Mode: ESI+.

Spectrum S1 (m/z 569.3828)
LARGE: 285.0746 [C16H13O5+] / 551.3702 [C35H51O5+ (loss of H2O)] / 569.3871 [precursor] | MEDIUM: 181.1232 / 552.3770 / 303.0830 / 411.3603 [C29H47O+] / 257.0799 [C15H13O4+] / 286.0790 / 523.3834 / 567.4440 / 163.1121 [C11H15O+] | SMALL: 149.1316 [C11H17+] / 133.1026 / 524.3773 / 137.0950 / 147.1188 / 159.1170 [C12H15+] / 109.1000 / 111.0454 / 209.1240 / 258.0805 / 99.0448 [C5H7O2+] / 371.2247 / 566.6390 / 304.0943 / 143.0719 / 257.1171 [C16H17O3+] / 275.1291 / 423.3566 / 553.3798 / 202.0890 / 299.2299 / 361.1935 / 343.1884 / 400.2438
Annotation: Tentative composition C35H53O6+. RT = 8.9 min.
Chance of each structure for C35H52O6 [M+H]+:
- CC(C)=CCC1CC2(CC=C(C)C)C(=O)OC(CC=C(C)C)(C(=O)C(C(=O)C(C)C)C1(C)CC=CC(C)(C)O)C2=O (0.13)
- something else (0.87)

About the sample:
Species: Atta texana
MS platform: maXis
Study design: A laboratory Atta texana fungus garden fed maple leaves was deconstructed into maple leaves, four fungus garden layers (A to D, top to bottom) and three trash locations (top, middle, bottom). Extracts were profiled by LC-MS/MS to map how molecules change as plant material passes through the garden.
Material: fungus garden
Setting: fungus garden layer C
Method: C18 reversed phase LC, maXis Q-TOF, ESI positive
Extract: dichloromethane-methanol (2:1)
Data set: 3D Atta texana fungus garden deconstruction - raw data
Tags: Atta texana, Fungus-growing Atta texana
Repository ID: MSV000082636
